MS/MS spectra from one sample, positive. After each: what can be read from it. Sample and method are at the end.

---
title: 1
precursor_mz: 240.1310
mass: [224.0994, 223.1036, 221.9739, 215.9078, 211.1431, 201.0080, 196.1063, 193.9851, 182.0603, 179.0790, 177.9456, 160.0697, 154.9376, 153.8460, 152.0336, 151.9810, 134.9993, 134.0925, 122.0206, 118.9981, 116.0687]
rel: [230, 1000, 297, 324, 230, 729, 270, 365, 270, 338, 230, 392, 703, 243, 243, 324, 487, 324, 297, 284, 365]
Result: Mass differences fit NH3 to 223.1036. Fragments with one fitting formula: 116.0687 C5H10NO2+. Formula: undetermined. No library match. tR 0.5 min.

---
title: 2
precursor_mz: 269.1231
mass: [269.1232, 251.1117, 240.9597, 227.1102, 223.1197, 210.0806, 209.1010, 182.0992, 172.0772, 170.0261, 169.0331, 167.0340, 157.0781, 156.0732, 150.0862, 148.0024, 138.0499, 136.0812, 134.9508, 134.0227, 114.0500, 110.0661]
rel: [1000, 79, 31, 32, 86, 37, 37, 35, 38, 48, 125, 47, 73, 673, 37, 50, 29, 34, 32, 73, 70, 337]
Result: Tentative composition C11H17N4O4+. A better scan would help confirm this. tR 0.3 min.

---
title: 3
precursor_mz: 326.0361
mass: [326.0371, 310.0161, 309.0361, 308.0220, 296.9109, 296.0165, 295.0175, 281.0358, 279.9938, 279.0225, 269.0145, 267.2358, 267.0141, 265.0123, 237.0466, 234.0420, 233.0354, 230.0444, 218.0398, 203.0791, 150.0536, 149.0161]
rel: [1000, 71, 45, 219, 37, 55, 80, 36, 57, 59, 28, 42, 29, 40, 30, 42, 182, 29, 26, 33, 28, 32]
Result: Tentative composition C11H12N5O3S2+. A better scan would help confirm this. (p = 0.72). tR 2.1 min.
Annotated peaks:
  326.0371 C11H12N5O3S2+ (precursor)
  279.9938 C9H6N5O2S2+ (loss of C2H6O)
  269.0145 C9H9N4O2S2+ (loss of C2H3NO)
  234.0420 C9H8N5OS+ (loss of C2H4O2S)
  150.0536 C8H8NO2+ (loss of C3H4N4OS2)
  149.0161 C7H5N2S+ (loss of C4H7N3O3S)

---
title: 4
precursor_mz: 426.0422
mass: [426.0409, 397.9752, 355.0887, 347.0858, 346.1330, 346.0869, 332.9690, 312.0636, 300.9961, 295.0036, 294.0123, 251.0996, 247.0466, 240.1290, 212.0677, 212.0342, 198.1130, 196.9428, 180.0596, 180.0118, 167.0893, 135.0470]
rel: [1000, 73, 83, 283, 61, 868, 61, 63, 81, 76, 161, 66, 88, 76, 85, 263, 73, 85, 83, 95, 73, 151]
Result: Mass differences fit SO3 to 346.0869. Candidate ion formulas, none certain: C16H16N3O7S2+ (score 0.19, explains 88%). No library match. tR 2.2 min.

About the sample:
Sample origin: Homo sapiens
Instrument: maXis
Clinical group: healthy
Material: urine
Title: DrugMetabolism
Tags: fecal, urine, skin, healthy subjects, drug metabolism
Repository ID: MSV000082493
